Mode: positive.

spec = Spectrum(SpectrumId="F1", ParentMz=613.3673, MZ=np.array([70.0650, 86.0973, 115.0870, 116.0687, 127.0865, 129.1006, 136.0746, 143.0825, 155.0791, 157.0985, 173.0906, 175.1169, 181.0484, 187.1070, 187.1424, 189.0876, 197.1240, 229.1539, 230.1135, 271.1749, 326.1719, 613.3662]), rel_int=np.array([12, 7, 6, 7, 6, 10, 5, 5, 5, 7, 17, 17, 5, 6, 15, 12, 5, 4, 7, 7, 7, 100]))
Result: Ion C27H49N8O8+, likely [M+H]+ of C27H48N8O8; structure open. RT = 3.3 min.
Fragment ions: 613.3662 C27H49N8O8+ precursor; 271.1749 C12H23N4O3+; 229.1539 C11H21N2O3+; 187.1424 C9H19N2O2+; 187.1070 C8H15N2O3+; 173.0906 C7H13N2O3+; 136.0746 C8H10NO+; 129.1006 C6H13N2O+; 127.0865 C6H11N2O+; 115.0870 C5H11N2O+; 86.0973 C5H12N+; 70.0650 C4H8N+

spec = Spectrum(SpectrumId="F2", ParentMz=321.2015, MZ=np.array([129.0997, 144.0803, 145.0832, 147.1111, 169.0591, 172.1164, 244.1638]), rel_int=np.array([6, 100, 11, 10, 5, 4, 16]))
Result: Fragments with one fitting formula: 147.1111 C6H15N2O2+, 144.0803 C10H10N+. Tentative formulas, best first: C14H29N2O6+ (71% of fragment height). RT = 1.5 min

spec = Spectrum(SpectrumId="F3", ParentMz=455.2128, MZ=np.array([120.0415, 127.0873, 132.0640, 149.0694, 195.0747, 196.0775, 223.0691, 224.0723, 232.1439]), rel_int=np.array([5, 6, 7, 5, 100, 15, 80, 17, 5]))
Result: Fragments with one fitting formula: 132.0640 C5H10NO3+, 127.0873 C6H11N2O+. RT = 1.5 min

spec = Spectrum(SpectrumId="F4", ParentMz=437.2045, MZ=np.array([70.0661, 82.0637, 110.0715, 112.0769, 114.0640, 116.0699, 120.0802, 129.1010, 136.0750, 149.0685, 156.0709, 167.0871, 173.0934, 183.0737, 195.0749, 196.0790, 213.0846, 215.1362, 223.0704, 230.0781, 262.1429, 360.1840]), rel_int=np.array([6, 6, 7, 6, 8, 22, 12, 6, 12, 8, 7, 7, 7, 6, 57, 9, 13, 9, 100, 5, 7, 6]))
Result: Fragments with one fitting formula: 120.0802 C8H10N+, 116.0699 C5H10NO2+, 70.0661 C4H8N+. RT = 2.8 min

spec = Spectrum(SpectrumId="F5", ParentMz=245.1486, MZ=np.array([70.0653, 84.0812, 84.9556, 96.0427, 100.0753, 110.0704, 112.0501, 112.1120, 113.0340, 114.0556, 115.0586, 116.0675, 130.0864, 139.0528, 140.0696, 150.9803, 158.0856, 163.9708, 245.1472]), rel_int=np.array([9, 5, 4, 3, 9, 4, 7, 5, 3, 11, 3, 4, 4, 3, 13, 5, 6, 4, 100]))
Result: Ion C11H21N2O4+, likely [M]+ of C11H21N2O4; structure open. RT = 0.3 min.
Fragment ions: 245.1472 C11H21N2O4+ precursor; 140.0696 C7H10NO2+ (C4H11NO2 lost); 130.0864 C6H12NO2+ (C5H9NO2 lost); 114.0556 C5H8NO2+ (C6H13NO2 lost); 113.0340 C4H5N2O2+ (C7H16O2 lost); 112.1120 C7H14N+ (C4H7NO4 lost); 100.0753 C5H10NO+ (C6H11NO3 lost); 96.0427 C5H6NO+ (C6H15NO3 lost); 84.0812 C5H10N+ (C6H11NO4 lost); 70.0653 C4H8N+ (C7H13NO4 lost)
Possible structures for C11H21N2O4 [M]+ (probability): C[N+](C)(C)C(CO)C(=O)N1CCCC1C(=O)O (in silico): 18%; none of these: 82%

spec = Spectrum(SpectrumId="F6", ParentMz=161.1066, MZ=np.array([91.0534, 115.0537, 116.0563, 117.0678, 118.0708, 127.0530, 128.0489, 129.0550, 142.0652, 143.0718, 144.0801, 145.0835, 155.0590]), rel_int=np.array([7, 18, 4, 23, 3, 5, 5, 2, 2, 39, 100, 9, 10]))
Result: Likely Tryptamine, NCCc1c[nH]c2ccccc12 (C10H12N2, [M+H]+). Class: Indoles and derivatives. RT = 1.4 min.
Fragment ions: 144.0801 C10H10N+ (NH3 lost); 115.0537 C9H7+ (CH6N2 lost); 91.0534 C7H7+ (C3H6N2 lost)
Possible structures for C10H12N2 [M+H]+ (probability): Tryptamine, NCCc1c[nH]c2ccccc12: 83%; none of these: 17%

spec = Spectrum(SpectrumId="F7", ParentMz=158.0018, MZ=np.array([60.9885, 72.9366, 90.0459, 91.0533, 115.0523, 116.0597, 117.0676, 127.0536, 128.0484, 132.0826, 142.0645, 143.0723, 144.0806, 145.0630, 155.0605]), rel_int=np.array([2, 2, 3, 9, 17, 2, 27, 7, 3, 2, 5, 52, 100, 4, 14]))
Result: Unknown. RT = 1.5 min

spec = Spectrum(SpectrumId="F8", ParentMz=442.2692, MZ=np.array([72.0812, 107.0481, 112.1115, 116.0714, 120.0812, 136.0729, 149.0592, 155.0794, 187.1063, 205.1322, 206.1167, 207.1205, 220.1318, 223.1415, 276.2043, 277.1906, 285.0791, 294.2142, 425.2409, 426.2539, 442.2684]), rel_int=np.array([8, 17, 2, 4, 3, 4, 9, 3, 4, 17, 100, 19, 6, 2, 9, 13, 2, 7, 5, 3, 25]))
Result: Ion C25H36N3O4+, likely [M+H]+ of C25H35N3O4; structure open. Class: Phenols. RT = 3.2 min.
Fragment ions: 442.2684 C25H36N3O4+ precursor; 425.2409 C25H33N2O4+ (NH3 lost); 294.2142 C16H28N3O2+ (C9H8O2 lost); 277.1906 C16H25N2O2+ (C9H11NO2 lost); 276.2043 C16H26N3O+ (C9H10O3 lost); 220.1318 C13H18NO2+; 206.1167 C12H16NO2+; 205.1322 C12H17N2O+; 149.0592 C9H9O2+; 116.0714 C5H10NO2+; 107.0481 C7H7O+; 72.0812 C4H10N+
Possible structures for C25H35N3O4 [M+H]+ (probability): NCCCCN(CCCNC(=O)CCc1ccc(O)cc1)C(=O)CCc1ccc(O)cc1 (in silico): 11%; O=C(CCc1ccc(O)cc1)NCCCCNCCCNC(=O)CCc1ccc(O)cc1 (in silico): 5%; none of these: 84%

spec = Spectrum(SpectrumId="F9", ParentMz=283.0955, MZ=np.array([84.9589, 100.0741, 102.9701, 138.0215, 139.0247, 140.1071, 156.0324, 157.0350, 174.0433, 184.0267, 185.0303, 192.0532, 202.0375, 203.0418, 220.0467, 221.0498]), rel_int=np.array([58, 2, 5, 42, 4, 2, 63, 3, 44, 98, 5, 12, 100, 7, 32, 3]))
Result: Reads as calcium adduct ion (CaC11H19N2O4+). RT = 0.6 min

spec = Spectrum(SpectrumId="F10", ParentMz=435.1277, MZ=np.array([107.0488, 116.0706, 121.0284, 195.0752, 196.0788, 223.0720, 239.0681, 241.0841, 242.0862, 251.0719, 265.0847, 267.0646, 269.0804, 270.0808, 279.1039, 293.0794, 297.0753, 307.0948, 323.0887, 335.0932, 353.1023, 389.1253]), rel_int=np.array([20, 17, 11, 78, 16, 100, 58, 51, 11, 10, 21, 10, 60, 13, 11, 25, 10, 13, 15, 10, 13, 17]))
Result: Ion C21H23O10+, likely [M+H]+ of C21H22O10; structure open. RT = 2.5 min.
Fragment ions: 353.1023 C20H17O6+ (CH6O4 lost); 335.0932 C13H19O10+ (C8H4 lost); 323.0887 C19H15O5+ (C2H8O5 lost); 307.0948 C19H15O4+ (C2H8O6 lost); 297.0753 C17H13O5+ (C4H10O5 lost); 293.0794 C18H13O4+ (C3H10O6 lost); 269.0804 C16H13O4+ (C5H10O6 lost); 267.0646 C16H11O4+ (C5H12O6 lost); 265.0847 C17H13O3+ (C4H10O7 lost); 241.0841 C15H13O3+ (C6H10O7 lost); 239.0681 C15H11O3+ (C6H12O7 lost); 121.0284 C7H5O2+; 107.0488 C7H7O+
Possible structures for C21H22O10 [M+H]+ (probability): O=C1c2ccc(O)c(C3OC(CO)C(O)C(O)C3O)c2OC1(O)Cc1ccc(O)cc1: 24%; none of these: 76%

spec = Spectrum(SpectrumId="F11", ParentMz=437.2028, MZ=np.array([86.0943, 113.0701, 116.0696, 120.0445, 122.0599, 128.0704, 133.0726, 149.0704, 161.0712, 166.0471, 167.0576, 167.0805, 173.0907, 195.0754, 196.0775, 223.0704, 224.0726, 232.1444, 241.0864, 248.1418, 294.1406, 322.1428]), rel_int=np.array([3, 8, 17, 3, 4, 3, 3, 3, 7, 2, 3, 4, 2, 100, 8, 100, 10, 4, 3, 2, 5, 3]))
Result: Best ion formula, uncertain: C20H29N4O7+. RT = 2.5 min.
Fragment ions: 223.0704 C10H11N2O4+; 195.0754 C9H11N2O3+; 167.0805 C8H11N2O2+; 161.0712 C9H9N2O+; 116.0696 C5H10NO2+; 113.0701 C5H9N2O+

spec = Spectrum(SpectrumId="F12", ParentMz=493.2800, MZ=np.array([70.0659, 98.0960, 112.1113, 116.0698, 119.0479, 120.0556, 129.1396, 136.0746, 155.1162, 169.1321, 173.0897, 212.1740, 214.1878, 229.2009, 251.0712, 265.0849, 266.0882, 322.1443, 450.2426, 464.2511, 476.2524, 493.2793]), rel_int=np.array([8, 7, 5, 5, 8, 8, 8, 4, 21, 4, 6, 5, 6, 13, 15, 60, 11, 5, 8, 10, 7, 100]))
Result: [M+H]+ of C28H36N4O4; a weak lead is O=C1CC2NCCCNCCCCN(CCCN1)C(=O)C1c3c(cccc32)OC1c1ccc(O)cc1 or something close to it. RT = 3.1 min.
Fragment ions: 493.2793 C28H37N4O4+ precursor; 476.2524 C28H34N3O4+ (NH3 lost); 464.2511 C27H34N3O4+ (CH3N lost); 322.1443 C20H20NO3+ (C8H17N3O lost); 265.0849 C17H13O3+; 229.2009 C11H25N4O+; 212.1740 C11H22N3O+; 173.0897 C7H13N2O3+; 169.1321 C9H17N2O+; 155.1162 C8H15N2O+; 136.0746 C8H10NO+; 120.0556 C6H6N3+; 119.0479 C8H7O+; 116.0698 C5H10NO2+; 112.1113 C7H14N+; 98.0960 C6H12N+; 70.0659 C4H8N+
Possible structures for C28H36N4O4 [M+H]+ (probability): O=C1C2c3cc(ccc3OC2c2ccc(O)cc2)C2CC(O)=NCCCN1CCCCNCCCN2: 27%; O=C1CC2NCCCNCCCCN(CCCN1)C(=O)C=Cc1ccc(O)c(c1)Oc1ccc2cc1: 15%; O=C1CC2NCCCNCCCCN(CCCN1)C(=O)C1c3c(cccc32)OC1c1ccc(O)cc1: 14%; none of these: 44%

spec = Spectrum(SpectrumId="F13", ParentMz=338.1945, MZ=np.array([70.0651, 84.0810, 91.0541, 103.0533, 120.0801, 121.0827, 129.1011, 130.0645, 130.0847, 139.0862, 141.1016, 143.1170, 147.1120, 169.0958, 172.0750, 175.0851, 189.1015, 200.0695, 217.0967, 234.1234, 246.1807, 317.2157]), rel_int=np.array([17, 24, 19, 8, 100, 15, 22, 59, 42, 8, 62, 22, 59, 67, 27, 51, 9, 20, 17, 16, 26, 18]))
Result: Best ion formula, uncertain: C16H29NNaO5+. Another ion of the same compound would help confirm this. RT = 2.8 min

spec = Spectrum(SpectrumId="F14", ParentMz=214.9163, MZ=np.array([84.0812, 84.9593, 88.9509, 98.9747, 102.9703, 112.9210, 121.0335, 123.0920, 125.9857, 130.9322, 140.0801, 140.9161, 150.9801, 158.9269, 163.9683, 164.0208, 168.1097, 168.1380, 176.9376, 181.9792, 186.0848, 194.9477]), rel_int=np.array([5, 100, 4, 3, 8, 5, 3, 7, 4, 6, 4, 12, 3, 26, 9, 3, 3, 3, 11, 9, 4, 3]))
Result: Precursor loses C2H2O3 to 140.9161. RT = 0.2 min

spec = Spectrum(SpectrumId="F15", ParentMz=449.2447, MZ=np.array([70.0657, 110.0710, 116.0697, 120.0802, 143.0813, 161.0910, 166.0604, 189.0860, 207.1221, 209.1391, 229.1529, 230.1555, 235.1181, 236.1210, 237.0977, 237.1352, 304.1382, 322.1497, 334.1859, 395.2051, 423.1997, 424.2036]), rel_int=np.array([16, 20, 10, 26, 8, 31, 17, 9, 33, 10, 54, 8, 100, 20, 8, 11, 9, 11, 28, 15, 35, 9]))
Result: Reads as magnesium adduct ion (MgC17H37N4O8+). RT = 3.6 min

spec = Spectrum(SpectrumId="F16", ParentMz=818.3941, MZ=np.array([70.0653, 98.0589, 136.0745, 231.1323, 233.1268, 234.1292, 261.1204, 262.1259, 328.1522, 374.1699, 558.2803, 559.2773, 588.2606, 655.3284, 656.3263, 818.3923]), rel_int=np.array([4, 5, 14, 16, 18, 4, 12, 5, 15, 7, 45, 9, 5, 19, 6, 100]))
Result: Best ion formula, uncertain: C38H56N7O13+. RT = 2.6 min.
Fragment ions: 818.3923 C38H56N7O13+ precursor; 233.1268 C13H17N2O2+; 136.0745 C8H10NO+; 98.0589 C5H8NO+; 70.0653 C4H8N+

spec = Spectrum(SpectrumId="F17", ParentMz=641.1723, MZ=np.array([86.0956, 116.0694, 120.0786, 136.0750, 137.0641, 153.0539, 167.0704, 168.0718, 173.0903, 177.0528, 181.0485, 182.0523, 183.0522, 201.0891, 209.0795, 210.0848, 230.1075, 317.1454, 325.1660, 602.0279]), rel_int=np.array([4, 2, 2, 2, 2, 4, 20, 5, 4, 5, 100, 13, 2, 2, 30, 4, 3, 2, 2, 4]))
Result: Best ion formula, uncertain: C28H33O17+. RT = 3.7 min.
Fragment ions: 209.0795 C11H13O4+; 181.0485 C9H9O4+; 177.0528 C10H9O3+; 167.0704 C9H11O3+; 153.0539 C8H9O3+

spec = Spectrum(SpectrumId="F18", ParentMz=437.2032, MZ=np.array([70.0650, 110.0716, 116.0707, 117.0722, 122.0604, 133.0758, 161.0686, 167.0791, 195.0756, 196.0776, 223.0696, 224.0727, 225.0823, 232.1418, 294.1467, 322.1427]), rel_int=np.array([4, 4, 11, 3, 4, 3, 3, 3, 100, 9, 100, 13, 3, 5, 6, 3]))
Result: Best ion formula, uncertain: C20H29N4O7+. RT = 2.5 min.
Fragment ions: 294.1467 C19H20NO2+ (CH9N3O5 lost); 232.1418 C13H18N3O+; 223.0696 C10H11N2O4+; 195.0756 C9H11N2O3+; 122.0604 C7H8NO+; 116.0707 C5H10NO2+; 70.0650 C4H8N+

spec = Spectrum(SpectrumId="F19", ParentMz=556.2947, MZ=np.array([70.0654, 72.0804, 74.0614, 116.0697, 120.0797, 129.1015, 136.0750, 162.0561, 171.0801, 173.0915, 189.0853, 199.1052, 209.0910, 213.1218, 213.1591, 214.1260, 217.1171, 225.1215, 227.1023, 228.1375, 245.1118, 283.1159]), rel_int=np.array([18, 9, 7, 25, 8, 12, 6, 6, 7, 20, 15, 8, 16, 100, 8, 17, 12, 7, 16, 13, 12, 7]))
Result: Ion C25H42N5O9+, likely [M+H]+ of C25H41N5O9; structure open. This scan alone may not settle the call. RT = 2.9 min.
Fragment ions: 245.1118 C10H17N2O5+; 228.1375 C15H18NO+; 227.1023 C10H15N2O4+; 225.1215 C11H17N2O3+; 217.1171 C9H17N2O4+; 213.1591 C11H21N2O2+; 213.1218 C10H17N2O3+; 209.0910 C10H13N2O3+; 189.0853 C7H13N2O4+; 173.0915 C7H13N2O3+; 171.0801 C12H11O+; 136.0750 C8H10NO+; 129.1015 C6H13N2O+; 120.0797 C8H10N+; 116.0697 C5H10NO2+; 72.0804 C4H10N+; 70.0654 C4H8N+
Possible structures for C25H41N5O9 [M+H]+ (probability): CC(=O)NC(C(=O)NC(C(=O)NC(C(=O)N1CCCC1C(=O)N1CCCC1C(=O)O)C(C)C)C(C)O)C(C)O (in silico): 19%; none of these: 81%

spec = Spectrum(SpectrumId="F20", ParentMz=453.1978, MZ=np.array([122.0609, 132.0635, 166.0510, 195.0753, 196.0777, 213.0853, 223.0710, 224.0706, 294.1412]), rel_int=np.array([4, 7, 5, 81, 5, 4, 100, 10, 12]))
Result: Best ion formula, uncertain: C20H29N4O8+. RT = 1.6 min.
Fragment ions: 224.0706 C14H10NO2+; 223.0710 C10H11N2O4+; 213.0853 C9H13N2O4+; 195.0753 C9H11N2O3+

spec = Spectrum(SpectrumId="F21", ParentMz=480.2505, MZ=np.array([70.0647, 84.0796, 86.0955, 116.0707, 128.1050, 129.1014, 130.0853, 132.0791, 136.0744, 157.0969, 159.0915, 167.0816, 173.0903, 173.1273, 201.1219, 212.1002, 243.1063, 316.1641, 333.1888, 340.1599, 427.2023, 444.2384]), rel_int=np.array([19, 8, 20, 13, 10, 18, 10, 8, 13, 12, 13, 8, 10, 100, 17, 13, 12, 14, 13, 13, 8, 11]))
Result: Fragments with one fitting formula: 116.0707 C5H10NO2+, 86.0955 C5H12N+, 84.0796 C5H10N+, 70.0647 C4H8N+. RT = 3.0 min

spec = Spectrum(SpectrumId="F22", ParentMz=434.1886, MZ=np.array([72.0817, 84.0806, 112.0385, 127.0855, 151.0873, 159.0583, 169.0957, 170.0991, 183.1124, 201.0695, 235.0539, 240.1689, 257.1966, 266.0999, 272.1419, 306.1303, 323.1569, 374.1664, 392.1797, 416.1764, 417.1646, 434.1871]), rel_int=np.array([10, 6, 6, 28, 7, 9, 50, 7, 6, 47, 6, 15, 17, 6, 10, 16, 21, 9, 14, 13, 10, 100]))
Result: Ion C17H32N5O4S2+, likely [M+H]+ of C17H31N5O4S2; structure open. RT = 0.5 min.
Fragment ions: 434.1871 C17H32N5O4S2+ precursor; 416.1764 C17H30N5O3S2+ (H2O lost); 392.1797 C15H30N5O3S2+ (C2H2O lost); 374.1664 C15H28N5O2S2+ (C2H4O2 lost); 323.1569 C12H27N4O2S2+ (C5H5NO2 lost); 306.1303 C12H24N3O2S2+ (C5H8N2O2 lost); 272.1419 C12H22N3O2S+ (C5H10N2O2S lost); 257.1966 C12H25N4O2+ (C5H7NO2S2 lost); 240.1689 C12H22N3O2+ (C5H10N2O2S2 lost); 183.1124 C9H15N2O2+; 169.0957 C8H13N2O2+; 159.0583 C6H11N2OS+; 127.0855 C6H11N2O+; 112.0385 C5H6NO2+; 84.0806 C5H10N+; 72.0817 C4H10N+

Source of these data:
Source: Acinonyx jubatus
Acquired on: maXis
Preparation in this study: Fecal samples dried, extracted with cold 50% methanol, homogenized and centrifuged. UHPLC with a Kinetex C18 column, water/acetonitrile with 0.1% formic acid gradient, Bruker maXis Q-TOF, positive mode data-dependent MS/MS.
Run details: material: feces; method: C18 UHPLC, maXis Q-TOF, positive mode; treatment: beef-only diet; extract: 50% methanol
Study: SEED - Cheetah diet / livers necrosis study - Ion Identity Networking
